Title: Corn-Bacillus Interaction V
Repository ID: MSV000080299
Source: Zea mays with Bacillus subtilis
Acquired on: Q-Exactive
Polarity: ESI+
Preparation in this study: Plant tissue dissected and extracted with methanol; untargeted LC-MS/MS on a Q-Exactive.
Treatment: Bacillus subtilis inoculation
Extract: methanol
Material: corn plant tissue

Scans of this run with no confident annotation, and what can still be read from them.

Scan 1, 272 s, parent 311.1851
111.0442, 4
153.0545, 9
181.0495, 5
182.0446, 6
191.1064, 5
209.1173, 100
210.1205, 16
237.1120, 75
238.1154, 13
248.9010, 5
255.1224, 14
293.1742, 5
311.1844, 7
Ion C17H27O5+, likely [M+H]+ of C17H26O5; structure open. Estimated probability 0.85.
Peak assignments: 311.1844 = C17H27O5+ precursor; 293.1742 = C17H25O4+ loss of H2O; 255.1224 = C13H19O5+ loss of C4H8; 237.1120 = C13H17O4+ loss of C4H10O; 209.1173 = C12H17O3+; 191.1064 = C12H15O2+; 181.0495 = C9H9O4+; 153.0545 = C8H9O3+

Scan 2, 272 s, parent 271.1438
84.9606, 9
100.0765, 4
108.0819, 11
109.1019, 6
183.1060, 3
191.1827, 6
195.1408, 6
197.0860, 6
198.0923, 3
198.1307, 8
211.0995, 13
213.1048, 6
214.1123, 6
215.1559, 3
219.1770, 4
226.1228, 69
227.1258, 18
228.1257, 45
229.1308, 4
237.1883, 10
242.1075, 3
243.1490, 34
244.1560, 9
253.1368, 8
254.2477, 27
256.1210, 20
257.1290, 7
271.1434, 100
Ion C16H19N2O2+, likely [M+H]+ of C16H18N2O2; structure open. Estimated probability 0.84.
Peak assignments: 271.1434 = C16H19N2O2+ precursor; 257.1290 = C15H17N2O2+ loss of CH2; 256.1210 = C15H16N2O2+•; 243.1490 = C15H19N2O+ loss of CO; 228.1257 = C14H16N2O+•; 226.1228 = C15H16NO+ loss of CH3NO; 211.0995 = C14H13NO+•; 198.0923 = C13H12NO+ loss of C3H7NO; 109.1019 = C8H13+; 100.0765 = C5H10NO+

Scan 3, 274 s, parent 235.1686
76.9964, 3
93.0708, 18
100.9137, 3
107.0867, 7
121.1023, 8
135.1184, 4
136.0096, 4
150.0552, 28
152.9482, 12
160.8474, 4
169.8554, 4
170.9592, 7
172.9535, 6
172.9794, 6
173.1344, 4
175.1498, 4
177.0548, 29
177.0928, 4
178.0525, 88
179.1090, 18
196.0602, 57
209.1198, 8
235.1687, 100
Ion formula C15H23O2+; adduct and structure open. This scan alone may not settle the call. Much of the strong signal is not assigned to this ion.
